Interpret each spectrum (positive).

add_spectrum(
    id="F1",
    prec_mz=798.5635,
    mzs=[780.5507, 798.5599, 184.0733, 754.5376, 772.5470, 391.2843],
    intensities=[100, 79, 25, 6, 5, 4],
    ann=["C44H79NO8P+ loss of H2O", "C44H81NO9P+ precursor", "", "C42H77NO8P+ loss of C2H4O", "C42H79NO9P+ loss of C2H2", "C24H39O4+"]
)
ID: Ion C44H81NO9P+, likely [M+H]+ of C44H80NO9P; structure open. RT 4.1 min.

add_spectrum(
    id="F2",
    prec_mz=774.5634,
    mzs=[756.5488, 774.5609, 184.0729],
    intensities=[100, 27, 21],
    ann=["C42H79NO8P+ loss of H2O", "C42H81NO9P+ precursor", ""]
)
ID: A weak lead: PC 34:2;O, C42H80NO9P, [M+H]+. RT 4.2 min.

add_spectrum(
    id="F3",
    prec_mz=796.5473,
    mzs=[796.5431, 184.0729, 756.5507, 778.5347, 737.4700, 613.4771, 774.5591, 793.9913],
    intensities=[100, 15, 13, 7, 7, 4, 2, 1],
    ann=["C44H79NO9P+ precursor", "", "", "C44H77NO8P+ loss of H2O", "C41H70O9P+ loss of C3H9N", "", "", ""]
)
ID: A weak lead: PC 36:5;O, C44H78NO9P, [M+H]+. A better scan would help confirm this. RT 4.2 min.

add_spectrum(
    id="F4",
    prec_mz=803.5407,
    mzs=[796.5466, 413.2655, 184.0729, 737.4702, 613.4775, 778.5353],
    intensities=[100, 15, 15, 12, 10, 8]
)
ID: Ion formula probably C48H76NaO8+. Much of the strong signal is not assigned to this ion. RT 4.2 min.

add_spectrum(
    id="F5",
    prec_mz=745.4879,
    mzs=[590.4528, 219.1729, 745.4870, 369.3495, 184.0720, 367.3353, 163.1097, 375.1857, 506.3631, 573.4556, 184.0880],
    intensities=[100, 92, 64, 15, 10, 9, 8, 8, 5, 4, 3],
    ann=["", "", "C44H65N4O6+ precursor", "C27H45+", "", "C27H43+", "", "C27H23N2+", "C33H48NO3+", "", ""]
)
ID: Tentatively CC(C)(C)c1cc(Cn2c(=O)n(Cc3cc(C(C)(C)C)c(O)c(C(C)(C)C)c3)c(=O)n(Cc3cc(C(C)(C)C)c(O)c(C(C)(C)C)c3)c2=O)ccc1O (C44H61N3O6, [M+NH4]+). A better scan would help confirm this. RT 4.3 min.
Chance of each structure for C44H61N3O6 [M+NH4]+: CC(C)(C)c1cc(Cn2c(=O)n(Cc3cc(C(C)(C)C)c(O)c(C(C)(C)C)c3)c(=O)n(Cc3cc(C(C)(C)C)c(O)c(C(C)(C)C)c3)c2=O)ccc1O: 61%; other: 39%

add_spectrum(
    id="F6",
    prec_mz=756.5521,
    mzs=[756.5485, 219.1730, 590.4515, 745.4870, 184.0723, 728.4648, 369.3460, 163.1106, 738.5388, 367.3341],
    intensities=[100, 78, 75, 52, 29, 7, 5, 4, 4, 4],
    ann=["C42H79NO8P+ precursor", "C15H23O+", "C32H65NO6P+", "", "", "", "", "C11H15O+", "C42H77NO7P+ loss of H2O", "C27H43+"]
)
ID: Ion C42H79NO8P+, likely [M+H]+ of C42H78NO8P; structure open. RT 4.3 min.

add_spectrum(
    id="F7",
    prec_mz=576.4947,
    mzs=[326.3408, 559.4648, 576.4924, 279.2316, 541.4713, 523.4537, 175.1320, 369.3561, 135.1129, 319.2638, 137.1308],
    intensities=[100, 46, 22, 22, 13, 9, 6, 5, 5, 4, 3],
    ann=["C21H44NO+", "", "C36H66NO4+ precursor", "C18H31O2+", "", "", "C9H19O3+", "", "", "C21H35O2+", ""]
)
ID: Ion formula probably C36H66NO4+. A better scan would help confirm this. RT 4.4 min.

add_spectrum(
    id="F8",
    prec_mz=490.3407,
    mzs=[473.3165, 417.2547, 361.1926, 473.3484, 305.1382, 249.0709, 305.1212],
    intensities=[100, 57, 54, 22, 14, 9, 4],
    ann=["C29H46O3P+ loss of NH3", "C25H38O3P+ loss of C4H11N", "C21H30O3P+", "", "", "", ""]
)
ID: Ion formula probably C29H49NO3P+. RT 4.7 min.
Chance of each structure for C29H45O3P [M+NH4]+: bis(2,4-ditert-butylphenyl) methyl phosphite, COP(Oc1ccc(C(C)(C)C)cc1C(C)(C)C)Oc1ccc(C(C)(C)C)cc1C(C)(C)C: 30%; CC(C)(C)c1ccc(OP(C)(=O)Oc2ccc(C(C)(C)C)cc2C(C)(C)C)c(C(C)(C)C)c1: 11%; other: 59%

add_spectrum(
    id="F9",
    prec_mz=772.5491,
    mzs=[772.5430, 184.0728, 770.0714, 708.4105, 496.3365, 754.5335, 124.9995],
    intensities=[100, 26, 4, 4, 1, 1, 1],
    ann=["C42H79NO9P+ precursor", "", "", "", "C24H51NO7P+", "", ""]
)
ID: Probably PC 34:3;O, C42H78NO9P, as [M+H]+. RT 4.8 min.

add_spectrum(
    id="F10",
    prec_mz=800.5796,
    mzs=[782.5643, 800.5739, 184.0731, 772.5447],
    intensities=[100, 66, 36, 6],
    ann=["C44H81NO8P+ loss of H2O", "C44H83NO9P+ precursor", "", "C42H79NO9P+ loss of C2H4"]
)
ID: A weak lead: PC 36:3;O, C44H82NO9P, [M+H]+. RT 4.8 min.

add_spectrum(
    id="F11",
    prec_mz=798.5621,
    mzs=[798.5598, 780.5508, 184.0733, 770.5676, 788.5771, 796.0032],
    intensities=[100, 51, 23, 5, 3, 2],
    ann=["C44H81NO9P+ precursor", "C44H79NO8P+ loss of H2O", "", "C43H81NO8P+ loss of CO", "", ""]
)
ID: A weak lead: PC 36:4;O, C44H80NO9P, [M+H]+. RT 4.8 min.

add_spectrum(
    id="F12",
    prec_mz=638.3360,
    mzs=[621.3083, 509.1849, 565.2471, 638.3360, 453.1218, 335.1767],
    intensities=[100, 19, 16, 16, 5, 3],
    ann=["C33H51O7P2+ loss of NH3", "C25H35O7P2+", "C29H43O7P2+ loss of C4H11N", "C33H54NO7P2+ precursor", "C21H27O7P2+", ""]
)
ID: Ion formula probably C33H54NO7P2+. RT 5.0 min.
Chance of each structure for C33H50O7P2 [M+NH4]+: CC(C)(C)c1ccc(OP2OCC3(CO2)COP(=O)(Oc2ccc(C(C)(C)C)cc2C(C)(C)C)OC3)c(C(C)(C)C)c1: 39%; other: 61%

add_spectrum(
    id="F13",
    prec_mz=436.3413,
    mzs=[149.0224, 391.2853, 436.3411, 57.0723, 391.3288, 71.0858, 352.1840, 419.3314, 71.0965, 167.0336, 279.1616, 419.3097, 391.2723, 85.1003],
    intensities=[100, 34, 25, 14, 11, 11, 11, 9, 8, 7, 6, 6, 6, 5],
    ann=["C8H5O3+", "C24H39O4+ loss of C2H7N", "C26H46NO4+ precursor", "", "", "C5H11+", "", "", "", "C8H7O4+", "", "", "", "C6H13+"]
)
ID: Ion C26H46NO4+, likely [M+NH4]+ of C26H42O4; structure open. A better scan would help confirm this. RT 5.0 min.

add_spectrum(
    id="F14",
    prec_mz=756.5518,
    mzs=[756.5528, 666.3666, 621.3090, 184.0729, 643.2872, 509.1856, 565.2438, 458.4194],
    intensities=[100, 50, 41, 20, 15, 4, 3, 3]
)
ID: Ion formula probably C42H79NO8P+. RT 5.0 min.

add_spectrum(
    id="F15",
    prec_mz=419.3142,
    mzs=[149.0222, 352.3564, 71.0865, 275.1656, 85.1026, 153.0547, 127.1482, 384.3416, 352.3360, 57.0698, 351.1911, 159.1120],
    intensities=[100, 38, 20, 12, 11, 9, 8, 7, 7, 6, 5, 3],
    ann=["C8H5O3+", "", "", "", "", "C8H9O3+", "C9H19+", "", "", "C4H9+", "", ""]
)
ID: [M+H]+ of C26H42O4; a weak lead is Diisononyl phthalate, CC(C)CCCCCCOC(=O)c1ccccc1C(=O)OCCCCCCC(C)C or something close to it. A better scan would help confirm this. RT 5.0 min.
Chance of each structure for C26H42O4 [M+H]+: Diisononyl phthalate, CC(C)CCCCCCOC(=O)c1ccccc1C(=O)OCCCCCCC(C)C: 34%; Dinonyl phthalate, CCCCCCCCCOC(=O)c1ccccc1C(=O)OCCCCCCCCC: 10%; Bis(3,5,5-trimethylhexyl) phthalate, CC(CCOC(=O)c1ccccc1C(=O)OCCC(C)CC(C)(C)C)CC(C)(C)C: 4%; Di(2,6-dimethyl-4-heptyl) phthalate, CC(C)CC(CC(C)C)OC(=O)c1ccccc1C(=O)OC(CC(C)C)CC(C)C: 3%; bis(4,6-dimethylheptyl) benzene-1,2-dicarboxylate, CC(C)CC(C)CCCOC(=O)c1ccccc1C(=O)OCCCC(C)CC(C)C: 3%; other: 46%

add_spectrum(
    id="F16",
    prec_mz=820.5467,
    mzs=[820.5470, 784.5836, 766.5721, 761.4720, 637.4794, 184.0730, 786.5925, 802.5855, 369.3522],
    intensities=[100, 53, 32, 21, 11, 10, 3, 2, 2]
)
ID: The ion is C44H80NNaO9P+. RT 5.1 min.

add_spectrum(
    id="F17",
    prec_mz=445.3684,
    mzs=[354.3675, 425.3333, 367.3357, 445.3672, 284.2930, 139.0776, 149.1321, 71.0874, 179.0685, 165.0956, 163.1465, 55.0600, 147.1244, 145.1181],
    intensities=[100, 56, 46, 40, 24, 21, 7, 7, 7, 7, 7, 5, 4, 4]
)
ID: Ion formula probably C29H49O3+. A better scan would help confirm this. Much of the strong signal is not assigned to this ion. RT 5.1 min.

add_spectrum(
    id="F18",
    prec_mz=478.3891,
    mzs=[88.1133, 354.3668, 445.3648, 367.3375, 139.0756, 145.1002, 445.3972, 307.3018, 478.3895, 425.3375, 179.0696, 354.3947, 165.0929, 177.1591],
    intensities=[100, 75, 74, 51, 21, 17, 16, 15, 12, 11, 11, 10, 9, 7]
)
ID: Ion formula probably C29H52NO4+. A better scan would help confirm this. RT 5.1 min.

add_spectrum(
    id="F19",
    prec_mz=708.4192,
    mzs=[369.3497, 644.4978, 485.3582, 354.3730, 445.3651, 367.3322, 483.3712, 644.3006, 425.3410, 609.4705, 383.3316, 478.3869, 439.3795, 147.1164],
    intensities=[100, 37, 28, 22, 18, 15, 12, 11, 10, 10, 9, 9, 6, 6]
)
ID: Small ions: 147.1164 C11H15+. No confident formula. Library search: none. RT 5.1 min.

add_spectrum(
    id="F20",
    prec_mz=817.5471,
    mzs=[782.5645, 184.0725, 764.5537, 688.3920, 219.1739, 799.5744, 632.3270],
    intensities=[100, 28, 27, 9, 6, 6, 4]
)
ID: Ion formula probably C48H73N4O7+. A better scan would help confirm this. RT 5.2 min.

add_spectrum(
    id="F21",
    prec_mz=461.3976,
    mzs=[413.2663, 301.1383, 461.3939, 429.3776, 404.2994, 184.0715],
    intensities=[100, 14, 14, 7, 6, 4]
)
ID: Ion formula probably C30H53O3+. A better scan would help confirm this. Much of the strong signal is not assigned to this ion. RT 5.2 min.

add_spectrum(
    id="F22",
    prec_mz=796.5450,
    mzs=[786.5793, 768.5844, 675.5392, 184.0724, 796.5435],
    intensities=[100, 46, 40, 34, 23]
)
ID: Ion formula probably C44H79NO9P+. Much of the strong signal is not assigned to this ion. RT 5.2 min.

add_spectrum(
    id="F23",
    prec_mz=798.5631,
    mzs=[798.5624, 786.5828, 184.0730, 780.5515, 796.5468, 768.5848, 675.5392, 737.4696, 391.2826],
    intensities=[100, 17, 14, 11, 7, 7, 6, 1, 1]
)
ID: Ion formula probably C44H81NO9P+. RT 5.2 min.

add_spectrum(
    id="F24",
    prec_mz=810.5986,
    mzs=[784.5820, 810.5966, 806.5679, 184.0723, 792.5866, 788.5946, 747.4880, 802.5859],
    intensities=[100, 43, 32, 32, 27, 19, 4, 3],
    ann=["C44H83NO8P+ loss of C2H2", "C46H85NO8P+ precursor", "", "", "C46H83NO7P+ loss of H2O", "", "", ""]
)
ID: Ion C46H85NO8P+, likely [M+H]+ of C46H84NO8P; structure open. RT 5.2 min.

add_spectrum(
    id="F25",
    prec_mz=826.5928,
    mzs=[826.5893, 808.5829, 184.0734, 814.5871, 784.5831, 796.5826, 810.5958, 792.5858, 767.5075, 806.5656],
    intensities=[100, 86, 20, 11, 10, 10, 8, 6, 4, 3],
    ann=["C46H85NO9P+ precursor", "C46H83NO8P+ loss of H2O", "", "", "C44H83NO8P+ loss of C2H2O", "C45H83NO8P+ loss of CH2O", "", "", "", ""]
)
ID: Ion formula probably C46H85NO9P+. RT 5.2 min.

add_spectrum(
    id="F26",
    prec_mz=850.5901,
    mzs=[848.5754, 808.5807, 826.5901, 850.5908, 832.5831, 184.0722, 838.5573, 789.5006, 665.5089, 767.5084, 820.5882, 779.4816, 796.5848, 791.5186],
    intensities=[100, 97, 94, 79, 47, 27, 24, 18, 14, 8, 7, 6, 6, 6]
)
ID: Mass differences fit H2O to 832.5831, C2H2O to 808.5807. No confident formula. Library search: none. RT 5.2 min.

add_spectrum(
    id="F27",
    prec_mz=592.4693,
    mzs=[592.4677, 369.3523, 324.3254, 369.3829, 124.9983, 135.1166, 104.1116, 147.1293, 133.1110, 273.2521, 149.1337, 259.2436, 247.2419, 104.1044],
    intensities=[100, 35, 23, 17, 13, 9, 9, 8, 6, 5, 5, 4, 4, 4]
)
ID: Small ions: 135.1166 C10H15+. No confident formula. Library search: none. RT 5.2 min.

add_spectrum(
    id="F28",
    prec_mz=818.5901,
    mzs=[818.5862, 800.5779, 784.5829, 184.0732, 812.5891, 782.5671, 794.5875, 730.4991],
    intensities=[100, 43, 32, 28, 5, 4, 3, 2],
    ann=["C44H85NO10P+ precursor", "C44H83NO9P+ loss of H2O", "", "", "", "C44H81NO8P+ loss of 2 H2O", "", ""]
)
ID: A weak lead: PC 36:2;O2, C44H84NO10P, [M+H]+. RT 5.2 min.

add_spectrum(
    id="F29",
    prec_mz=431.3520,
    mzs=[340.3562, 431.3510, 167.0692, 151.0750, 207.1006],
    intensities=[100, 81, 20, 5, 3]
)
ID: Ion formula probably C28H47O3+. A better scan would help confirm this. RT 5.4 min.

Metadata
Organism: Homo sapiens
Study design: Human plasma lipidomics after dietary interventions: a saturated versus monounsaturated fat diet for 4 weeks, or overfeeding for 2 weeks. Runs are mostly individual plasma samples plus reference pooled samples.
Run details: material: plasma
Project: Metabolomics Workbench ST000668 - GNPS - Diet manipulation on the lipidome
Repository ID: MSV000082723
